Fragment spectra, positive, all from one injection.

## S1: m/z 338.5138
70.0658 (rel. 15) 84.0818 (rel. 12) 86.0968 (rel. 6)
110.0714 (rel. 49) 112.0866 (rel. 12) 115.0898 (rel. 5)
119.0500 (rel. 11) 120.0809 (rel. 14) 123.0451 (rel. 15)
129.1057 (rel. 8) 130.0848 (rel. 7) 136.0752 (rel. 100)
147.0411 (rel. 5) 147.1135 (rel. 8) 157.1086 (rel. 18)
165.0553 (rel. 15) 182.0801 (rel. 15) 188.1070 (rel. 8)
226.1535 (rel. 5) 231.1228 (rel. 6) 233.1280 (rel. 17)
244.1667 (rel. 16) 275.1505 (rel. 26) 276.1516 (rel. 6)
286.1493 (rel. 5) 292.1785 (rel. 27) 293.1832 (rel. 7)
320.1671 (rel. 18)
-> By mass alone: 120.0809 C8H10N+, 86.0968 C5H12N+, 70.0658 C4H8N+. Often a marker: 70.0658 (proline immonium); isomers are possible. RT = 2.8 min

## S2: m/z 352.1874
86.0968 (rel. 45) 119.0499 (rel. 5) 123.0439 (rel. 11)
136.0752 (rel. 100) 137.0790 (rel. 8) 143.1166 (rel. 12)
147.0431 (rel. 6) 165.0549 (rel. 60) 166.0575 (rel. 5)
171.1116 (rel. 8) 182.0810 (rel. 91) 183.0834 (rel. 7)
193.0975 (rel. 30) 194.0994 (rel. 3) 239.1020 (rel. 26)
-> [M+H]+ of C17H25N3O5; a weak lead is Leu-Gly-Tyr, CC(C)CC(N)C(=O)NCC(=O)NC(Cc1ccc(O)cc1)C(=O)O or something close to it. RT = 2.5 min.
Assigned peaks: m/z 239.1020 C11H15N2O4+ | m/z 193.0975 C10H13N2O2+ | m/z 182.0810 C9H12NO3+ | m/z 171.1116 C8H15N2O2+ | m/z 165.0549 C9H9O3+ | m/z 147.0431 C9H7O2+ | m/z 136.0752 C8H10NO+ | m/z 123.0439 C7H7O2+ | m/z 119.0499 C8H7O+ | m/z 86.0968 C5H12N+
Ranked candidates for C17H25N3O5 [M+H]+: Leu-Gly-Tyr, CC(C)CC(N)C(=O)NCC(=O)NC(Cc1ccc(O)cc1)C(=O)O: 0.51 | Ile-Gly-Tyr, CCC(C)C(N)C(=O)NCC(=O)NC(Cc1ccc(O)cc1)C(=O)O: 0.07 | Gly-Leu-Tyr, CC(C)CC(NC(=O)CN)C(=O)NC(Cc1ccc(O)cc1)C(=O)O: 0.04 | something else: 0.38

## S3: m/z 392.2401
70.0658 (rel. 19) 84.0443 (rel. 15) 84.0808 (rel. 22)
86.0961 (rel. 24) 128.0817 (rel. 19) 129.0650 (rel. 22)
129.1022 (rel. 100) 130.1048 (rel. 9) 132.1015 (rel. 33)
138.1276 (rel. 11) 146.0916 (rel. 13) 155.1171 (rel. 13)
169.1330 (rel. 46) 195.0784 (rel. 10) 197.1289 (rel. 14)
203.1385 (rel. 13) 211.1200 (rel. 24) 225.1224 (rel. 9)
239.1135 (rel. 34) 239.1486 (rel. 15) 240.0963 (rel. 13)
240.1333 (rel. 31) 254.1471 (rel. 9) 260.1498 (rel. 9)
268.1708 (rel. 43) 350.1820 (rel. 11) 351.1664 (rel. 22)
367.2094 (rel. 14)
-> By mass alone: 146.0916 C5H12N3O2+, 138.1276 C9H16N+, 129.1022 C6H13N2O+, 129.0650 C5H9N2O2+, 86.0961 C5H12N+, 84.0808 C5H10N+, 84.0443 C4H6NO+, 70.0658 C4H8N+. Often a marker: 86.0961 (leucine or isoleucine immonium), 84.0808 (lysine or pipecolate immonium), 84.0443 (glutamate or glutamine fragment); isomers are possible. RT = 2.7 min

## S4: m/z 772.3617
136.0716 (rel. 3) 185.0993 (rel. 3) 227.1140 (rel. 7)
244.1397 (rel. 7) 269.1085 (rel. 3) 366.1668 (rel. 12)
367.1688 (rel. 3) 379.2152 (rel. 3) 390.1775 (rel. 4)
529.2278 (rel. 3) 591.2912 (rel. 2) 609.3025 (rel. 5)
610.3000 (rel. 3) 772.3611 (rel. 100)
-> C35H50N9O11+; most likely C35H49N9O11 as [M+H]+. No structure assigned. This scan alone may not settle the call. RT = 2.6 min.
Assigned peaks: m/z 772.3611 precursor | m/z 529.2278 C26H33N4O8+ | m/z 379.2152 C27H27N2+ | m/z 244.1397 C9H18N5O3+ | m/z 227.1140 C9H15N4O3+ | m/z 136.0716 C3H10N3O3+
Ranked candidates for C35H49N9O11 [M+H]+: N=C(N)NCCCC(NC(=O)C(N)CO)C(=O)NC(Cc1ccc(O)cc1)C(=O)N1CCCC1C(=O)NC(CO)C(=O)NC(Cc1ccc(O)cc1)C(=O)O (in silico): 0.16 | something else: 0.84

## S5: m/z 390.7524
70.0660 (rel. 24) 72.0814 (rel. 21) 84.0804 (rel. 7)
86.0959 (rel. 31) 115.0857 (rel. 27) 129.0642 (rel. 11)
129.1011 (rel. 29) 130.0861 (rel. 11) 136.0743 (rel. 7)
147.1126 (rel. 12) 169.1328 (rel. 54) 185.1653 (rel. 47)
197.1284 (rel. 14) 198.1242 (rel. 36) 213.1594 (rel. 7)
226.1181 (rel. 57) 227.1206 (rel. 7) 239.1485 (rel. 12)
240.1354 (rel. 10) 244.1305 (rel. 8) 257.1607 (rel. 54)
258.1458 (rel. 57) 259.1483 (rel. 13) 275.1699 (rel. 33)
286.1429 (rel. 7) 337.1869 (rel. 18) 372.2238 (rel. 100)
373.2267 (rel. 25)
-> By mass alone: 115.0857 C5H11N2O+, 86.0959 C5H12N+, 84.0804 C5H10N+, 72.0814 C4H10N+, 70.0660 C4H8N+. Often a marker: 86.0959 (leucine or isoleucine immonium), 70.0660 (proline immonium); isomers are possible. RT = 2.8 min

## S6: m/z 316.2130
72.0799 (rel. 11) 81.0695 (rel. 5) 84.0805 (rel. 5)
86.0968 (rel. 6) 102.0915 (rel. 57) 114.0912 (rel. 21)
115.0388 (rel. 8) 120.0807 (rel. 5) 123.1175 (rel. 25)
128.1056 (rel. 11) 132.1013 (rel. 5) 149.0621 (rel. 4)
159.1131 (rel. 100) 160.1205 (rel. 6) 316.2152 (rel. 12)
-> C16H30NO5+; most likely C16H29NO5 as [M+H]+. No structure assigned. This scan alone may not settle the call. RT = 2.4 min.
Assigned peaks: m/z 132.1013 C6H14NO2+ | m/z 123.1175 C9H15+ | m/z 120.0807 C8H10N+ | m/z 115.0388 C5H7O3+ | m/z 114.0912 C6H12NO+ | m/z 102.0915 C5H12NO+ | m/z 86.0968 C5H12N+ | m/z 84.0805 C5H10N+ | m/z 81.0695 C6H9+ | m/z 72.0799 C4H10N+
Ranked candidates for C16H29NO5 [M+H]+: COC(=O)CCC(=O)OCCN1C(C)(C)CC(O)CC1(C)C: 0.09 | CC1(C)CC(OC(=O)CCCC(=O)O)CC(C)(C)N1CCO (in silico): 0.03 | something else: 0.88

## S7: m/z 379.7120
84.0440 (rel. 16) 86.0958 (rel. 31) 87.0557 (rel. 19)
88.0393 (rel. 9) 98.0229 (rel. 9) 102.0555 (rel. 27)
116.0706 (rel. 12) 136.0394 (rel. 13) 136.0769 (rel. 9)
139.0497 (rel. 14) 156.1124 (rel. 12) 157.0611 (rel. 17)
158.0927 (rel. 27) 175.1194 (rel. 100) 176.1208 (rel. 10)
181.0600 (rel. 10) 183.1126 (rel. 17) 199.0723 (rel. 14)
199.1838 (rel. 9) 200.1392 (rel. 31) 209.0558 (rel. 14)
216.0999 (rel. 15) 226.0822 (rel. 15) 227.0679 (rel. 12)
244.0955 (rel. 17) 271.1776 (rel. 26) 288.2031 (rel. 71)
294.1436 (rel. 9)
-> By mass alone: 156.1124 C7H14N3O+, 139.0497 C6H7N2O2+, 116.0706 C5H10NO2+, 102.0555 C4H8NO2+, 98.0229 C4H4NO2+, 88.0393 C3H6NO2+, 87.0557 C3H7N2O+, 86.0958 C5H12N+, 84.0440 C4H6NO+. Often a marker: 86.0958 (leucine or isoleucine immonium), 84.0440 (glutamate or glutamine fragment); isomers are possible. RT = 2.6 min

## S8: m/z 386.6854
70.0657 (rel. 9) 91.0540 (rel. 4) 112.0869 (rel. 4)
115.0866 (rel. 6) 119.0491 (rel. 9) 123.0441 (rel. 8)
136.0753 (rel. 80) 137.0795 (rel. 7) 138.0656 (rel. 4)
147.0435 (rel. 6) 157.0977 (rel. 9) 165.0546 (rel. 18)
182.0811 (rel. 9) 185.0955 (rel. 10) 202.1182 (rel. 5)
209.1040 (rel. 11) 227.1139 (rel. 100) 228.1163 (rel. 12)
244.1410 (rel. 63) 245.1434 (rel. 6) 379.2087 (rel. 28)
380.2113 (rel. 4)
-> By mass alone: 123.0441 C7H7O2+, 115.0866 C5H11N2O+, 70.0657 C4H8N+. RT = 2.5 min

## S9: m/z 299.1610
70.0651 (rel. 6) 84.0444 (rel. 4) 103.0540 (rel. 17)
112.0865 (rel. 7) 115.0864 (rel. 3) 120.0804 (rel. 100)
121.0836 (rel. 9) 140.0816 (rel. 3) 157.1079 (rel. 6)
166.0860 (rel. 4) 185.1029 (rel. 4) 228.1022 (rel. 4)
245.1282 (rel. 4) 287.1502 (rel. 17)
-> By mass alone: 157.1079 C6H13N4O+, 120.0804 C8H10N+, 103.0540 C8H7+, 70.0651 C4H8N+. Often a marker: 120.0804 (phenylalanine immonium); isomers are possible. RT = 2.7 min

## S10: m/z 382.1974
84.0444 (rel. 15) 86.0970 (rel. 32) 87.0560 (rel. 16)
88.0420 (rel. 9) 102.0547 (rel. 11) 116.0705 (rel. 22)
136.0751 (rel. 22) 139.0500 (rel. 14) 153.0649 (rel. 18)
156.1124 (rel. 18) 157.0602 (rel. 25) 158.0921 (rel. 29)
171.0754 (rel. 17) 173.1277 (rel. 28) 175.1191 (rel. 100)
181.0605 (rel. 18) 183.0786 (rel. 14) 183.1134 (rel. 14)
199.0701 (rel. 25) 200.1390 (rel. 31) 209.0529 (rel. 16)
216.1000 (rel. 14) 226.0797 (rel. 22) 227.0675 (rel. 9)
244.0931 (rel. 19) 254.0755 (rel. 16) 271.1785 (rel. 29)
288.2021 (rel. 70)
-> [M+H]+ of C18H27N3O6; a weak lead is Leu-Tyr-Ser, CC(C)CC(N)C(=O)NC(Cc1ccc(O)cc1)C(=O)NC(CO)C(=O)O or something close to it. This scan alone may not settle the call. RT = 2.6 min.
Assigned peaks: m/z 271.1785 C17H23N2O+ | m/z 254.0755 C10H12N3O5+ | m/z 244.0931 C9H14N3O5+ | m/z 200.1390 C9H18N3O2+ | m/z 199.0701 C8H11N2O4+ | m/z 183.1134 C9H15N2O2+ | m/z 183.0786 C11H9N3+• | m/z 181.0605 C8H9N2O3+ | m/z 173.1277 C8H17N2O2+ | m/z 171.0754 C7H11N2O3+ | m/z 158.0921 C6H12N3O2+ | m/z 157.0602 C6H9N2O3+ | m/z 156.1124 C7H14N3O+ | m/z 153.0649 C7H9N2O2+ | m/z 139.0500 C6H7N2O2+ | m/z 136.0751 C8H10NO+ | m/z 116.0705 C5H10NO2+ | m/z 102.0547 C4H8NO2+ | m/z 87.0560 C3H7N2O+ | m/z 86.0970 C5H12N+ | m/z 84.0444 C4H6NO+

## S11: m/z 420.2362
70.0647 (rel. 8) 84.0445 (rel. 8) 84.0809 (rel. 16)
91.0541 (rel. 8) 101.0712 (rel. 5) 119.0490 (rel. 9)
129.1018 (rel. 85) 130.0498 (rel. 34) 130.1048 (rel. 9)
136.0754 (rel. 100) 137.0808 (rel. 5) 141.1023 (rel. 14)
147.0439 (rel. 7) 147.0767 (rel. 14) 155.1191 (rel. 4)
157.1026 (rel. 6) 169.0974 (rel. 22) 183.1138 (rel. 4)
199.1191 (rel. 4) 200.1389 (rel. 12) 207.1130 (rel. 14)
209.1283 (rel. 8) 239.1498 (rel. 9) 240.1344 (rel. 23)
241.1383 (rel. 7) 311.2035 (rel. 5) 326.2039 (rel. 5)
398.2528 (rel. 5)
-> By mass alone: 141.1023 C7H13N2O+, 130.0498 C5H8NO3+, 91.0541 C7H7+, 84.0809 C5H10N+, 84.0445 C4H6NO+, 70.0647 C4H8N+. Often a marker: 84.0809 (lysine or pipecolate immonium); isomers are possible. RT = 2.5 min

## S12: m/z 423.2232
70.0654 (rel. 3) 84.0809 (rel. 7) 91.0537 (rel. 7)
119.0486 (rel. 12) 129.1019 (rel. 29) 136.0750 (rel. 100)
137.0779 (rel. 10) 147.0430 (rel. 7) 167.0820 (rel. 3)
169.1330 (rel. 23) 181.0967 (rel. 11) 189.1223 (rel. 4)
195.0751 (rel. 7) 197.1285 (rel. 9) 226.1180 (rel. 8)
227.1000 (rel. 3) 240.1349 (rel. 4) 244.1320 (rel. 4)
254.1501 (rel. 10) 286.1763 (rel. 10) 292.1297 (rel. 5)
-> [M+H]+ of C20H30N4O6; a weak lead is Tyr-Leu-Gln, CC(C)CC(NC(=O)C(N)Cc1ccc(O)cc1)C(=O)NC(CCC(N)=O)C(=O)O or something close to it. RT = 2.6 min.
Assigned peaks: m/z 292.1297 C14H18N3O4+ | m/z 286.1763 C13H24N3O4+ | m/z 254.1501 C12H20N3O3+ | m/z 244.1320 C15H18NO2+ | m/z 226.1180 C10H16N3O3+ | m/z 197.1285 C10H17N2O2+ | m/z 195.0751 C9H11N2O3+ | m/z 181.0967 C9H13N2O2+ | m/z 169.1330 C9H17N2O+ | m/z 147.0430 C9H7O2+ | m/z 136.0750 C8H10NO+ | m/z 129.1019 C6H13N2O+ | m/z 119.0486 C8H7O+ | m/z 91.0537 C7H7+ | m/z 84.0809 C5H10N+

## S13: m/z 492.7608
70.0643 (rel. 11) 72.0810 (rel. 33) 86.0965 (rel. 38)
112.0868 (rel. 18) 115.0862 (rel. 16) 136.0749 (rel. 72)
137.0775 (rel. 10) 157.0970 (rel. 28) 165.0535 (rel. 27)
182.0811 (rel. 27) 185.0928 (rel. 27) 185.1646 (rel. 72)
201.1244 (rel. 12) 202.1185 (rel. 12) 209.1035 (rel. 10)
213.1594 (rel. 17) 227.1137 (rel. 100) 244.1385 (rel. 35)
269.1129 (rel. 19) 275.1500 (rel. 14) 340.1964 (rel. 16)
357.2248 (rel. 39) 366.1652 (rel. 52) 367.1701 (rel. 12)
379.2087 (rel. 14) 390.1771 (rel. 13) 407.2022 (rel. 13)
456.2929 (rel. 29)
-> By mass alone: 115.0862 C5H11N2O+, 86.0965 C5H12N+, 72.0810 C4H10N+, 70.0643 C4H8N+. Often a marker: 86.0965 (leucine or isoleucine immonium); isomers are possible. RT = 2.9 min

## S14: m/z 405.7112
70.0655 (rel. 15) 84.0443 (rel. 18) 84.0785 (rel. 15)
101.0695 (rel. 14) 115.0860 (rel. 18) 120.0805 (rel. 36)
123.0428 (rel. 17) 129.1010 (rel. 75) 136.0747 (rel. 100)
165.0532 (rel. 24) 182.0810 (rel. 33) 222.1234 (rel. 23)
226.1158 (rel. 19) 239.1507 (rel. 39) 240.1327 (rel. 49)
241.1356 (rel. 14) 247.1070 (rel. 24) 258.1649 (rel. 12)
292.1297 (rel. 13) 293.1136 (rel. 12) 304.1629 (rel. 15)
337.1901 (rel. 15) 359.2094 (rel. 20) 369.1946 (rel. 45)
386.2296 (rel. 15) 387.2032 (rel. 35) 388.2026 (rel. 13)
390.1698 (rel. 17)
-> By mass alone: 120.0805 C8H10N+, 115.0860 C5H11N2O+, 84.0443 C4H6NO+, 70.0655 C4H8N+. Often a marker: 120.0805 (phenylalanine immonium), 84.0443 (glutamate or glutamine fragment), 70.0655 (proline immonium); isomers are possible. RT = 2.8 min

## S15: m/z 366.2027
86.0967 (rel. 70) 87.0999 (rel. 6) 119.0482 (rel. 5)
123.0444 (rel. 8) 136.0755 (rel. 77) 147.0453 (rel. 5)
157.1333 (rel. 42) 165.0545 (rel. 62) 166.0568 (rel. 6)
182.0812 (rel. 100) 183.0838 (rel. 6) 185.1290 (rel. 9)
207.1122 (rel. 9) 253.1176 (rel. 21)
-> C18H28N3O5+; most likely C18H27N3O5 as [M+H]+. No structure assigned. Likely class: Polypeptides. RT = 2.6 min.
Assigned peaks: m/z 253.1176 C12H17N2O4+ | m/z 207.1122 C11H15N2O2+ | m/z 185.1290 C9H17N2O2+ | m/z 182.0812 C9H12NO3+ | m/z 165.0545 C9H9O3+ | m/z 157.1333 C8H17N2O+ | m/z 136.0755 C8H10NO+ | m/z 123.0444 C7H7O2+ | m/z 119.0482 C8H7O+ | m/z 86.0967 C5H12N+
Ranked candidates for C18H27N3O5 [M+H]+: Ile-Ala-Tyr, CCC(C)C(N)C(=O)NC(C)C(=O)NC(Cc1ccc(O)cc1)C(=O)O: 0.07 | Leu-Ala-Tyr, CC(C)CC(N)C(=O)NC(C)C(=O)NC(Cc1ccc(O)cc1)C(=O)O: 0.06 | something else: 0.87

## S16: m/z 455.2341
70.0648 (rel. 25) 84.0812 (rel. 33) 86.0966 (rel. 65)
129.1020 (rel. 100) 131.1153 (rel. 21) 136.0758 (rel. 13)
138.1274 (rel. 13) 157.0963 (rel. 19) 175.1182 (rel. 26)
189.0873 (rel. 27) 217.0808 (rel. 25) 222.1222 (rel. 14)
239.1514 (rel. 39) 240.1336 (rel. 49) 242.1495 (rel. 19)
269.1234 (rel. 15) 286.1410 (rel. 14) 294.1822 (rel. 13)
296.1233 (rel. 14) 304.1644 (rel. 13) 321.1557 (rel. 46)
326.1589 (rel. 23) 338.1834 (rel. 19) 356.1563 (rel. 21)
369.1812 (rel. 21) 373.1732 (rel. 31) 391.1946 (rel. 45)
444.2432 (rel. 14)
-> By mass alone: 138.1274 C9H16N+, 136.0758 C8H10NO+, 86.0966 C5H12N+, 84.0812 C5H10N+, 70.0648 C4H8N+. Often a marker: 86.0966 (leucine or isoleucine immonium), 84.0812 (lysine or pipecolate immonium), 70.0648 (proline immonium); isomers are possible. RT = 2.6 min

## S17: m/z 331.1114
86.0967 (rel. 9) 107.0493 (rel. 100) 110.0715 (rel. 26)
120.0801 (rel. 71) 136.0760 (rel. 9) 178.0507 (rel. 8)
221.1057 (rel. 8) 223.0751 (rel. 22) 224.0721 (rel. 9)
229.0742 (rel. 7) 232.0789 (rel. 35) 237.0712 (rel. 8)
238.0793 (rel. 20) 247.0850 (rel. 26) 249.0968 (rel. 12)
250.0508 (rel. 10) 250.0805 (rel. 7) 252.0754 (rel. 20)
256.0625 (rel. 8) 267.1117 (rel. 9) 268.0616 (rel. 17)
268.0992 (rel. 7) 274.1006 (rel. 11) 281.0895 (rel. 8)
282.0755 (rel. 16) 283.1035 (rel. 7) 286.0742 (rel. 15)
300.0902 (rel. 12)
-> C17H19N2O3S+; most likely C17H18N2O3S as [M+H]+. No structure assigned. This scan alone may not settle the call. RT = 2.4 min.
Assigned peaks: m/z 274.1006 C16H18O2S+• | m/z 267.1117 C16H15N2O2+ | m/z 247.0850 C16H11N2O+ | m/z 238.0793 C16H14S+• | m/z 232.0789 C13H14NOS+ | m/z 229.0742 C16H9N2+ | m/z 223.0751 C15H11O2+ | m/z 221.1057 C15H13N2+ | m/z 136.0760 C8H10NO+ | m/z 120.0801 C8H10N+ | m/z 107.0493 C7H7O+ | m/z 86.0967 C5H12N+

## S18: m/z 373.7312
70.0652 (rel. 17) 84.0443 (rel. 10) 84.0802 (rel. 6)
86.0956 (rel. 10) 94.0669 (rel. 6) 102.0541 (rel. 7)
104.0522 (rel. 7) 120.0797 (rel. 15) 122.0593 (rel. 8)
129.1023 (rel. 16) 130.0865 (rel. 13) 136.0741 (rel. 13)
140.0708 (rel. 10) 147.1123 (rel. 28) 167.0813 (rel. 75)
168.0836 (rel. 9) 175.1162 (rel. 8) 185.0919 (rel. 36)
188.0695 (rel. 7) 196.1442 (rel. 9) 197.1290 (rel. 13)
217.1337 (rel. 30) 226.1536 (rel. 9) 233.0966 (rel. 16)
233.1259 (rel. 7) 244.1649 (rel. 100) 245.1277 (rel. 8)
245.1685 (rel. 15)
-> By mass alone: 147.1123 C6H15N2O2+, 140.0708 C7H10NO2+, 130.0865 C6H12NO2+, 129.1023 C6H13N2O+, 120.0797 C8H10N+, 102.0541 C4H8NO2+, 86.0956 C5H12N+, 84.0802 C5H10N+, 84.0443 C4H6NO+, 70.0652 C4H8N+. Often a marker: 70.0652 (proline immonium); isomers are possible. RT = 3.0 min

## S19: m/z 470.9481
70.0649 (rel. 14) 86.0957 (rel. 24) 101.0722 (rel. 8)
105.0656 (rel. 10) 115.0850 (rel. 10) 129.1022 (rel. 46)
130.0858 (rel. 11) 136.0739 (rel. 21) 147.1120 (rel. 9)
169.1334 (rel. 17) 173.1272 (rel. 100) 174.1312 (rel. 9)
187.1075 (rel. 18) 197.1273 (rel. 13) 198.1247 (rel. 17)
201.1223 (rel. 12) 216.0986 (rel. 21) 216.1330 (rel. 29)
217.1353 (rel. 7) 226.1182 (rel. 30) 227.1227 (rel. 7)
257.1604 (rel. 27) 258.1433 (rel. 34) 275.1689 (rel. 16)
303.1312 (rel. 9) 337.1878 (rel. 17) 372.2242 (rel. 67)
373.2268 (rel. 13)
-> By mass alone: 147.1120 C6H15N2O2+, 105.0656 C3H9N2O2+, 86.0957 C5H12N+, 70.0649 C4H8N+. Often a marker: 86.0957 (leucine or isoleucine immonium); isomers are possible. RT = 3.0 min

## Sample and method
Source: Mus musculus
Mass spectrometer: impact
Preparation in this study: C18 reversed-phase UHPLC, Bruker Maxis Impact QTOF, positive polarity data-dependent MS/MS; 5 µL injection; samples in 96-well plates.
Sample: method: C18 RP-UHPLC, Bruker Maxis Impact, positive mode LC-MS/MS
